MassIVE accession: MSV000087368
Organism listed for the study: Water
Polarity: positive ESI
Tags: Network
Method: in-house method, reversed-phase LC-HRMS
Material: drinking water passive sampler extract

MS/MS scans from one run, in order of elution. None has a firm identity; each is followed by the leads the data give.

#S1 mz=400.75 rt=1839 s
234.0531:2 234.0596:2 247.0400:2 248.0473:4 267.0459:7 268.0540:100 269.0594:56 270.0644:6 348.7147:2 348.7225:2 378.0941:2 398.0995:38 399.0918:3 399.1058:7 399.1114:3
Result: Reads as inorganic or metal-containing ion. A better scan would help confirm this.

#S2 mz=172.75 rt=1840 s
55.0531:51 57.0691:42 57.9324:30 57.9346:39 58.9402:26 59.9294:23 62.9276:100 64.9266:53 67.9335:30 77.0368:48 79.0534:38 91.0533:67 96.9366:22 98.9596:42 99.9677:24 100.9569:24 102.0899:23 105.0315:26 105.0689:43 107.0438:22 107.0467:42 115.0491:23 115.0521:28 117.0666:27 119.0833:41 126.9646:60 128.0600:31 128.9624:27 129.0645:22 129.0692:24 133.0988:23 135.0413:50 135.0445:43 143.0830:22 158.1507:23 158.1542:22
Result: Unassigned.

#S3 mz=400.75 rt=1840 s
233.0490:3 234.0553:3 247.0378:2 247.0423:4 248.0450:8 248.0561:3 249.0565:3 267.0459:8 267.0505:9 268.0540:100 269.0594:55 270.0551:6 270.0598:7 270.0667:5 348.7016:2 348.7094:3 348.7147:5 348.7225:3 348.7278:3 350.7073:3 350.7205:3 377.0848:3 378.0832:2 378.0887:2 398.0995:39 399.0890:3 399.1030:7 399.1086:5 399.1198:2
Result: Reads as inorganic or metal-containing ion. A better scan would help confirm this.

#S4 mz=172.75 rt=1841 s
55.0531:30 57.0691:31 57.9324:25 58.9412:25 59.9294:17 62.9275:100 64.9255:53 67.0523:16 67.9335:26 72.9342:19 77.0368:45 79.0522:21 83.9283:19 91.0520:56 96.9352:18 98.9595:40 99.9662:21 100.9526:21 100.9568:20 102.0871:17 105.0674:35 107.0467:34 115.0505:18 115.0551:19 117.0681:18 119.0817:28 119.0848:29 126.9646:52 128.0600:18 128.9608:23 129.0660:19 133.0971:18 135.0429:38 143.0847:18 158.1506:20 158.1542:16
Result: No annotation.

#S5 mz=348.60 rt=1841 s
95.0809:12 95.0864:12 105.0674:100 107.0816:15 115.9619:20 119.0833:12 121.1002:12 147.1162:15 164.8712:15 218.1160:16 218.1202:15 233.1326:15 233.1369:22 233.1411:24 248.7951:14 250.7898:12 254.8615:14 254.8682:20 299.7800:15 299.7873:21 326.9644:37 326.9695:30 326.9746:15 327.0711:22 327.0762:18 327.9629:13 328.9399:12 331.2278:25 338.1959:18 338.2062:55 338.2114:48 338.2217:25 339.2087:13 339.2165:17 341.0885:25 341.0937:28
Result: Fragments with one fitting formula: 107.0816 C3H11N2O2+.

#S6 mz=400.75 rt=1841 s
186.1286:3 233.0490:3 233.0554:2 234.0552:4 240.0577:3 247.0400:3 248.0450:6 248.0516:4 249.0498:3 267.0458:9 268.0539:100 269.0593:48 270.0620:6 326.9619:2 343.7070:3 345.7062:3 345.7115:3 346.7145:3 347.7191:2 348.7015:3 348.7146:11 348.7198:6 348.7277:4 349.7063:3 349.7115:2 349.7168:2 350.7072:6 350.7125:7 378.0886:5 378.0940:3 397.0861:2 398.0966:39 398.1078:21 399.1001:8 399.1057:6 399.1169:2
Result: Reads as inorganic or metal-containing ion. A better scan would help confirm this.

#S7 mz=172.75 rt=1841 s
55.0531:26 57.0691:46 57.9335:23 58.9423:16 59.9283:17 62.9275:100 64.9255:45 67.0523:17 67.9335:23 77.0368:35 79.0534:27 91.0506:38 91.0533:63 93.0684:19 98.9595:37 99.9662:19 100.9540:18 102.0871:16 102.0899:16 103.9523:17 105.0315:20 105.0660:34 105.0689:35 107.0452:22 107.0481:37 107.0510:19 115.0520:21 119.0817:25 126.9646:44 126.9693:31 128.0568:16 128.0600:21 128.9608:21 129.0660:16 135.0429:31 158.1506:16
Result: No annotation.

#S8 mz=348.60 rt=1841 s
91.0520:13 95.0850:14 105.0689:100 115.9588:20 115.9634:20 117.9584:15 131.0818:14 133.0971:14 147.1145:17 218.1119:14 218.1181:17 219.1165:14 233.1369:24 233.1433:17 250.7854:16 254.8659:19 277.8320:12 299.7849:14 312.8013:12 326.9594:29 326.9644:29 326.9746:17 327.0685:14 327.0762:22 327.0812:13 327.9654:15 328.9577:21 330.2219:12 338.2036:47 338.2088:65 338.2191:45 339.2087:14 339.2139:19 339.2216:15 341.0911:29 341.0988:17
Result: Unknown.

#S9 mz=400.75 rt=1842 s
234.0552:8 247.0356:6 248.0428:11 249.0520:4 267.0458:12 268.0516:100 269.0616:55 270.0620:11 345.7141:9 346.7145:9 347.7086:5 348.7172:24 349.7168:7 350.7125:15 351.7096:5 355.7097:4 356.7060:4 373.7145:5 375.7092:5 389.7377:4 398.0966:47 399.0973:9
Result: Reads as inorganic or metal-containing ion. A better scan would help confirm this.

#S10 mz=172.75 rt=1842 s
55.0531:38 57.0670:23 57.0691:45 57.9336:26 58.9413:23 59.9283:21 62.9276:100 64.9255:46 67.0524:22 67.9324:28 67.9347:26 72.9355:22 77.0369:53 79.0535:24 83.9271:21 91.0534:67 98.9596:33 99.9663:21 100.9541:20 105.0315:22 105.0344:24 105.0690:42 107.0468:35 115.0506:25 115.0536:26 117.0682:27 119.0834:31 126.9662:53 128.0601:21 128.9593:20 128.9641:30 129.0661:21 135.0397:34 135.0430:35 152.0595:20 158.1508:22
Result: Not annotated.

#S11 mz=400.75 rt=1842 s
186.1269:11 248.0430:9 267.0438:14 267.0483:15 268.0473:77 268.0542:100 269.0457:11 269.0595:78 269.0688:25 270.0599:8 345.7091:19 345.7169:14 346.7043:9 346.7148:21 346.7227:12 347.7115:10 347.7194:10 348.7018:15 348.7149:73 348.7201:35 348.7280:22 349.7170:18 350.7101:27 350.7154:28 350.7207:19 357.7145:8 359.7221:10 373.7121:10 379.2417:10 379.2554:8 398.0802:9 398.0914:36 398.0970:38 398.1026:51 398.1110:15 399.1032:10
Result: Reads as inorganic or metal-containing ion. A better scan would help confirm this.

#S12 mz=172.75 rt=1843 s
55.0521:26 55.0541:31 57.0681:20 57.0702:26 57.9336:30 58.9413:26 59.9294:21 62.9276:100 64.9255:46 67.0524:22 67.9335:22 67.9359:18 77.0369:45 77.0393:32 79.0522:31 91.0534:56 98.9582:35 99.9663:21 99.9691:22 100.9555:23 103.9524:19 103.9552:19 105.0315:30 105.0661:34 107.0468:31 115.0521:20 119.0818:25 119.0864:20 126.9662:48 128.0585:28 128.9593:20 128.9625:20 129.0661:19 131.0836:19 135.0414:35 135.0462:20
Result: Unknown.

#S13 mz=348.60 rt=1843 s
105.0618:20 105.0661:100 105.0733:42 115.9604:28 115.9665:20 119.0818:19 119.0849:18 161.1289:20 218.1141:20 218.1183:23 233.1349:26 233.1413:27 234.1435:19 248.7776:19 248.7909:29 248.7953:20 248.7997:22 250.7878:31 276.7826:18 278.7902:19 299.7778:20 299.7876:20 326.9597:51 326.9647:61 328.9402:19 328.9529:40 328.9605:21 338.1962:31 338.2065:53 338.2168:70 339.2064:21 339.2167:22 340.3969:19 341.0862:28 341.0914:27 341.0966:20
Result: Fragments with one fitting formula: 119.0818 C4H11N2O2+, 105.0661 C3H9N2O2+.

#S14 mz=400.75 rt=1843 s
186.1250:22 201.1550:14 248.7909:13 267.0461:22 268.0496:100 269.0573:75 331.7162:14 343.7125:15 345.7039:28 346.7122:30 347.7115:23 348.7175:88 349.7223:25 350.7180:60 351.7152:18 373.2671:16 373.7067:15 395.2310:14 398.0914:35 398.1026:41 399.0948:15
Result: Reads as inorganic or metal-containing ion.

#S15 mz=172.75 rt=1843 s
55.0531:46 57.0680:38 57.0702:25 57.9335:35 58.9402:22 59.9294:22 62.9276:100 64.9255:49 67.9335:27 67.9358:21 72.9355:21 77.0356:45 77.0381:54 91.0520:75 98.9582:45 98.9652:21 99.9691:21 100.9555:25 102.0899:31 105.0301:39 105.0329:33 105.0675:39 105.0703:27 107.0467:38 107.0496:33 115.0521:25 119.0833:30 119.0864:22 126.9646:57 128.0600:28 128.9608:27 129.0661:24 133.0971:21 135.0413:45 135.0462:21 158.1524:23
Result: Unassigned.

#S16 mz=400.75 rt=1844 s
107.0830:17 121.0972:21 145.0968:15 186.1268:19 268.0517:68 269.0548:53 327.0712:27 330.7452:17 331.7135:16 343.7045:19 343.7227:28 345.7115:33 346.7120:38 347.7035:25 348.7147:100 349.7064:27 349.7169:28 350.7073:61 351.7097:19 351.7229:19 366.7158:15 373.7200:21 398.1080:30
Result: Reads as inorganic or metal-containing ion.
